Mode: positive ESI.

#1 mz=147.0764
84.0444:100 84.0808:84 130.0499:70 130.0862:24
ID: Likely Glutamine, NC(=O)CCC(N)C(=O)O (C5H10N2O3, [M+H]+). Confidence 0.88.
Chance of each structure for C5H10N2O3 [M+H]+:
- Glutamine, NC(=O)CCC(N)C(=O)O: 0.88
- something else: 0.12
Fragment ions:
- 84.0444: C4H6NO+ (loss of CH5NO2)
- 130.0499: C5H8NO3+ (loss of NH3)

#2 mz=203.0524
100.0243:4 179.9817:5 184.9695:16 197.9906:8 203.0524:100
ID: Tentative composition C6H12NaO6+. This spectrum alone may not be enough to confirm it.

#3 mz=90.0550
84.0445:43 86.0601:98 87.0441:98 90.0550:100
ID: Ion formula C3H8NO2+; adduct and structure open. Possibly formed in the source. Much of the strong signal is not assigned to this ion.

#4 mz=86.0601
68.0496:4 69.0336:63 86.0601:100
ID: Ion formula C4H8NO+; adduct and structure open. Possibly formed in the source. Confidence 1.00.
Fragment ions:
- 68.0496: C4H6N+ (loss of H2O)
- 69.0336: C4H5O+ (loss of NH3)
- 86.0601: C4H8NO+ precursor

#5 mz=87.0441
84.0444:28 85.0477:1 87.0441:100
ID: Ion formula C4H7O2+; adduct and structure open. Possibly formed in the source.

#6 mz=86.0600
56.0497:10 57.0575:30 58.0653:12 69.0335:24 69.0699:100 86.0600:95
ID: Ion formula C4H8NO+; adduct and structure open. Possibly formed in the source.

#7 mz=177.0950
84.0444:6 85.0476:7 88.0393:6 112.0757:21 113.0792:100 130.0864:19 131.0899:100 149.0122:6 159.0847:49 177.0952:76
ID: Ion formula C7H14NO4+; adduct and structure open. The selected precursor is its M+1 isotope peak.

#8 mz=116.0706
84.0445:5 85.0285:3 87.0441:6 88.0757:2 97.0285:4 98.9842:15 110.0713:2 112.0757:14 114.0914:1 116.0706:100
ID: Ion C5H10NO2+, likely [M+H]+ of C5H9NO2; structure open.

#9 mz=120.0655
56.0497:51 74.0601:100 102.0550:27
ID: Ion C4H10NO3+, likely [M+H]+ of C4H9NO3; structure open. Likely class: Carboxylic acids and derivatives. Confidence 1.00.
Chance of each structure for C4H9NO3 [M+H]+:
- threonine, CC(O)C(N)C(=O)O: 0.16
- something else: 0.84
Fragment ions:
- 56.0497: C3H6N+ (loss of CH2O2 + H2O)
- 74.0601: C3H8NO+ (loss of CH2O2)
- 102.0550: C4H8NO2+ (loss of H2O)

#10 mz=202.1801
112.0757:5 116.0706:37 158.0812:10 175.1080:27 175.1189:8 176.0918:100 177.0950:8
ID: Tentative composition C11H24NO2+. Much of the strong signal is not assigned to this ion.

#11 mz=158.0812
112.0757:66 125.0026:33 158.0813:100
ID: Ion formula C7H12NO3+; adduct and structure open. A better scan would help confirm this. Confidence 0.98.
Chance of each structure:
- 2-(ethylamino)pentanedioic acid, CCNC(CCC(=O)O)C(=O)O as [M+H-H2O]+: 0.09
- 1-ethyl-5-oxopyrrolidine-2-carboxylic acid, CCN1C(=O)CCC1C(=O)O as [M+H]+: 0.05
- something else: 0.86
Fragment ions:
- 112.0757: C6H10NO+ (loss of CH2O2)
- 158.0813: C7H12NO3+ precursor

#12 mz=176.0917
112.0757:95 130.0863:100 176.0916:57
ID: Tentatively 2-aminoheptanedioic acid, NC(CCCCC(=O)O)C(=O)O (C7H13NO4, [M+H]+). Likely class: Carboxylic acids and derivatives. Confidence 0.62.
Chance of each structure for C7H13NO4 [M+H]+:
- 2-aminoheptanedioic acid, NC(CCCCC(=O)O)C(=O)O: 0.62
- something else: 0.38
Fragment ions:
- 112.0757: C6H10NO+ (loss of CH2O2 + H2O)
- 130.0863: C6H12NO2+ (loss of CH2O2)
- 176.0916: C7H14NO4+ precursor

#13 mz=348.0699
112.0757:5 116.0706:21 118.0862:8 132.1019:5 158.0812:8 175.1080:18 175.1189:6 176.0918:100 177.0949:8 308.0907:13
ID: Low-mass fragments fit 158.0812 C7H12NO3+, 132.1019 C6H14NO2+, 118.0862 C5H12NO2+, 116.0706 C5H10NO2+.

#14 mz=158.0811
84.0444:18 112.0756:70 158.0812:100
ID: Ion C7H12NO3+, likely [M+H]+ of C7H11NO3; structure open. A better scan would help confirm this. Confidence 0.91.
Chance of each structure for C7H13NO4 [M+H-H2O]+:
- 2-aminoheptanedioic acid, NC(CCCCC(=O)O)C(=O)O: 0.10
- something else: 0.90
Fragment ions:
- 84.0444: C4H6NO+ (loss of C3H6O2)
- 112.0756: C6H10NO+ (loss of CH2O2)
- 158.0812: C7H12NO3+ precursor

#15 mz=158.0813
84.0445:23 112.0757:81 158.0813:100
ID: Ion C7H12NO3+, likely [M+H]+ of C7H11NO3; structure open. A better scan would help confirm this. Confidence 0.91.
Chance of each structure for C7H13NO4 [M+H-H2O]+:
- 2-aminoheptanedioic acid, NC(CCCCC(=O)O)C(=O)O: 0.10
- something else: 0.90
Fragment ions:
- 84.0445: C4H6NO+ (loss of C3H6O2)
- 112.0757: C6H10NO+ (loss of CH2O2)
- 158.0813: C7H12NO3+ precursor

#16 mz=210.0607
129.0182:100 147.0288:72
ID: Ion formula C6H12NO7+; adduct and structure open. Confidence 1.00.
Fragment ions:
- 129.0182: C5H5O4+ (loss of CH7NO3)
- 147.0288: C5H7O5+ (loss of CH5NO2)

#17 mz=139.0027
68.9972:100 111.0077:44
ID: Ion formula C6H3O4+; adduct and structure open. Confidence 1.00.
Chance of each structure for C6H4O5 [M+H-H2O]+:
- 2-hydroxy-6-oxopyran-4-carboxylic acid, O=C(O)c1cc(O)oc(=O)c1: 0.05
- 4-hydroxy-6-oxopyran-3-carboxylic acid, O=C(O)c1coc(=O)cc1O: 0.05
- 4-hydroxy-6-oxopyran-2-carboxylic acid, O=C(O)c1cc(O)cc(=O)o1: 0.04
- something else: 0.86
Fragment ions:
- 68.9972: C3HO2+ (loss of C3H2O2)
- 111.0077: C5H3O3+ (loss of CO)

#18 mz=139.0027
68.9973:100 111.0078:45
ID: Ion formula C6H3O4+; adduct and structure open. Confidence 1.00.
Chance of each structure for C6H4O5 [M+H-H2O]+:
- 2-hydroxy-6-oxopyran-4-carboxylic acid, O=C(O)c1cc(O)oc(=O)c1: 0.05
- 4-hydroxy-6-oxopyran-3-carboxylic acid, O=C(O)c1coc(=O)cc1O: 0.05
- 4-hydroxy-6-oxopyran-2-carboxylic acid, O=C(O)c1cc(O)cc(=O)o1: 0.04
- something else: 0.86
Fragment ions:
- 68.9973: C3HO2+ (loss of C3H2O2)
- 111.0078: C5H3O3+ (loss of CO)

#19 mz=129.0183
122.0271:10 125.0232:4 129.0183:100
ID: Ion formula C5H5O4+; adduct and structure open. A better scan would help confirm this.

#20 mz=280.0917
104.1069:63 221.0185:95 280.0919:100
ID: [M+Na]+ of C8H20NO6P: Glycero-3-phosphocholine, C[N+](C)(C)CCOP(=O)([O-])OCC(O)CO. Likely class: Glycerophospholipids. Confidence 0.92.
Chance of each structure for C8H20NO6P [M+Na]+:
- Glycero-3-phosphocholine, C[N+](C)(C)CCOP(=O)([O-])OCC(O)CO: 0.92
- beta-glycerylphosphocholine, C[N+](C)(C)CCOP(=O)([O-])OC(CO)CO: 0.04
- something else: 0.04
Fragment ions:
- 104.1069: C5H14NO+ choline
- 221.0185: C5H11NaO6P+ from *CCOP(=O)([O-])OCC(O)CO
- 280.0919: C8H20NNaO6P+ precursor

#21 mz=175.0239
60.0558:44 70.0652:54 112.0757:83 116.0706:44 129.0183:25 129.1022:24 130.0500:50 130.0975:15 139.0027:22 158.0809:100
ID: Mass differences fit 2 H2O to 139.0027, CH2O2 to 129.0183. Low-mass fragments fit 129.0183 C5H5O4+.

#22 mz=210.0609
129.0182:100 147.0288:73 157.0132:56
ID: Tentatively Citric acid, O=C(O)CC(O)(CC(=O)O)C(=O)O (C6H8O7, [M+NH4]+). Confidence 0.52.
Chance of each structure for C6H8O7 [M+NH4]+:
- Citric acid, O=C(O)CC(O)(CC(=O)O)C(=O)O: 0.52
- 2-(dioxiran-3-ylmethyl)-2-hydroxybutanedioic acid, O=C(O)CC(O)(CC1OO1)C(=O)O: 0.13
- 1-hydroxypropane-1,1,3-tricarboxylic acid, O=C(O)CCC(O)(C(=O)O)C(=O)O: 0.05
- Isocitric acid, O=C(O)CC(C(=O)O)C(O)C(=O)O: 0.04
- 2-(formyloxymethyl)-2-hydroxybutanedioic acid, O=COCC(O)(CC(=O)O)C(=O)O: 0.04
- something else: 0.22
Fragment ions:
- 129.0182: C5H5O4+ (loss of CH7NO3)
- 147.0288: C5H7O5+ (loss of CH5NO2)
- 157.0132: C6H5O5+ (loss of 2 H2O + NH3)

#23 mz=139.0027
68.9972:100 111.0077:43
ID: Ion formula C6H3O4+; adduct and structure open. Confidence 1.00.
Chance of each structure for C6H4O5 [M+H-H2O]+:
- 2-hydroxy-6-oxopyran-4-carboxylic acid, O=C(O)c1cc(O)oc(=O)c1: 0.05
- 4-hydroxy-6-oxopyran-3-carboxylic acid, O=C(O)c1coc(=O)cc1O: 0.05
- 4-hydroxy-6-oxopyran-2-carboxylic acid, O=C(O)c1cc(O)cc(=O)o1: 0.04
- something else: 0.86
Fragment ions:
- 68.9972: C3HO2+ (loss of C3H2O2)
- 111.0077: C5H3O3+ (loss of CO)

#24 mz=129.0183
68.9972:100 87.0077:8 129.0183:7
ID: Ion formula C5H5O4+; adduct and structure open. Confidence 0.99.
Chance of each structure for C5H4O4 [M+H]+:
- 4,5-dihydroxypyran-2-one, O=c1cc(O)c(O)co1: 0.08
- 2-methylidene-1,3-dioxane-4,6-dione, C=C1OC(=O)CC(=O)O1: 0.04
- O=C1C=C(O)OC(=O)C1 (in silico): 0.04
- 1,4-dioxepine-5,7-dione, O=C1CC(=O)OC=CO1: 0.03
- something else: 0.81
Fragment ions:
- 68.9972: C3HO2+ (loss of C2H4O2)
- 87.0077: C3H3O3+ (loss of C2H2O)
- 129.0183: C5H5O4+ precursor

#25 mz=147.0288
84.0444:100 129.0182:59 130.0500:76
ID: Ion formula C5H7O5+; adduct and structure open. Possibly formed in the source. Much of the strong signal is not assigned to this ion.

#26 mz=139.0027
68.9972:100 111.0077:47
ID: Ion formula C6H3O4+; adduct and structure open. Confidence 1.00.
Chance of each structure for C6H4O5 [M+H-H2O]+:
- 2-hydroxy-6-oxopyran-4-carboxylic acid, O=C(O)c1cc(O)oc(=O)c1: 0.05
- 4-hydroxy-6-oxopyran-3-carboxylic acid, O=C(O)c1coc(=O)cc1O: 0.05
- 4-hydroxy-6-oxopyran-2-carboxylic acid, O=C(O)c1cc(O)cc(=O)o1: 0.04
- something else: 0.86
Fragment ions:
- 68.9972: C3HO2+ (loss of C3H2O2)
- 111.0077: C5H3O3+ (loss of CO)

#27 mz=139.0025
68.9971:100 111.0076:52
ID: Ion formula C6H3O4+; adduct and structure open. Confidence 1.00.
Chance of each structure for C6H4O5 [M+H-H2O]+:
- 2-hydroxy-6-oxopyran-4-carboxylic acid, O=C(O)c1cc(O)oc(=O)c1: 0.05
- 4-hydroxy-6-oxopyran-3-carboxylic acid, O=C(O)c1coc(=O)cc1O: 0.05
- 4-hydroxy-6-oxopyran-2-carboxylic acid, O=C(O)c1cc(O)cc(=O)o1: 0.04
- something else: 0.86
Fragment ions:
- 68.9971: C3HO2+ (loss of C3H2O2)
- 111.0076: C5H3O3+ (loss of CO)

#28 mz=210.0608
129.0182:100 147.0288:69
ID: Ion formula C6H12NO7+; adduct and structure open. Confidence 1.00.
Fragment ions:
- 129.0182: C5H5O4+ (loss of CH7NO3)
- 147.0288: C5H7O5+ (loss of CH5NO2)

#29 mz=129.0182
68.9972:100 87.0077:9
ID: Ion formula C5H5O4+; adduct and structure open. Confidence 0.99.
Chance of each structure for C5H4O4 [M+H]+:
- 4,5-dihydroxypyran-2-one, O=c1cc(O)c(O)co1: 0.08
- 2-methylidene-1,3-dioxane-4,6-dione, C=C1OC(=O)CC(=O)O1: 0.04
- O=C1C=C(O)OC(=O)C1 (in silico): 0.04
- 1,4-dioxepine-5,7-dione, O=C1CC(=O)OC=CO1: 0.03
- something else: 0.81
Fragment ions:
- 68.9972: C3HO2+ (loss of C2H4O2)
- 87.0077: C3H3O3+ (loss of C2H2O)

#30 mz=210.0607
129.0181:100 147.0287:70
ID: Ion formula C6H12NO7+; adduct and structure open. Confidence 1.00.
Fragment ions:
- 129.0181: C5H5O4+ (loss of CH7NO3)
- 147.0287: C5H7O5+ (loss of CH5NO2)

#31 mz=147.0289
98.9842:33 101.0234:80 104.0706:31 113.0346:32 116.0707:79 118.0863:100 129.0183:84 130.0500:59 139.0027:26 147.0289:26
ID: Ion formula C5H7O5+; adduct and structure open. Much of the strong signal is not assigned to this ion.

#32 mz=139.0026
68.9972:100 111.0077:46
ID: Ion formula C6H3O4+; adduct and structure open. Confidence 1.00.
Chance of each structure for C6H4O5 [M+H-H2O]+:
- 2-hydroxy-6-oxopyran-4-carboxylic acid, O=C(O)c1cc(O)oc(=O)c1: 0.05
- 4-hydroxy-6-oxopyran-3-carboxylic acid, O=C(O)c1coc(=O)cc1O: 0.05
- 4-hydroxy-6-oxopyran-2-carboxylic acid, O=C(O)c1cc(O)cc(=O)o1: 0.04
- something else: 0.86
Fragment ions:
- 68.9972: C3HO2+ (loss of C3H2O2)
- 111.0077: C5H3O3+ (loss of CO)

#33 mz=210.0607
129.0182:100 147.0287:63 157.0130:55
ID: Tentatively Citric acid, O=C(O)CC(O)(CC(=O)O)C(=O)O (C6H8O7, [M+NH4]+). Confidence 0.52.
Chance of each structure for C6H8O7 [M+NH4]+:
- Citric acid, O=C(O)CC(O)(CC(=O)O)C(=O)O: 0.52
- 2-(dioxiran-3-ylmethyl)-2-hydroxybutanedioic acid, O=C(O)CC(O)(CC1OO1)C(=O)O: 0.13
- 1-hydroxypropane-1,1,3-tricarboxylic acid, O=C(O)CCC(O)(C(=O)O)C(=O)O: 0.05
- Isocitric acid, O=C(O)CC(C(=O)O)C(O)C(=O)O: 0.04
- 2-(formyloxymethyl)-2-hydroxybutanedioic acid, O=COCC(O)(CC(=O)O)C(=O)O: 0.04
- something else: 0.22
Fragment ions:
- 129.0182: C5H5O4+ (loss of CH7NO3)
- 147.0287: C5H7O5+ (loss of CH5NO2)
- 157.0130: C6H5O5+ (loss of 2 H2O + NH3)

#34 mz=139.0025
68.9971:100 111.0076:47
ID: Ion formula C6H3O4+; adduct and structure open. Confidence 1.00.
Chance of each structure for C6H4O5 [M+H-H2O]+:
- 2-hydroxy-6-oxopyran-4-carboxylic acid, O=C(O)c1cc(O)oc(=O)c1: 0.05
- 4-hydroxy-6-oxopyran-3-carboxylic acid, O=C(O)c1coc(=O)cc1O: 0.05
- 4-hydroxy-6-oxopyran-2-carboxylic acid, O=C(O)c1cc(O)cc(=O)o1: 0.04
- something else: 0.86
Fragment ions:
- 68.9971: C3HO2+ (loss of C3H2O2)
- 111.0076: C5H3O3+ (loss of CO)
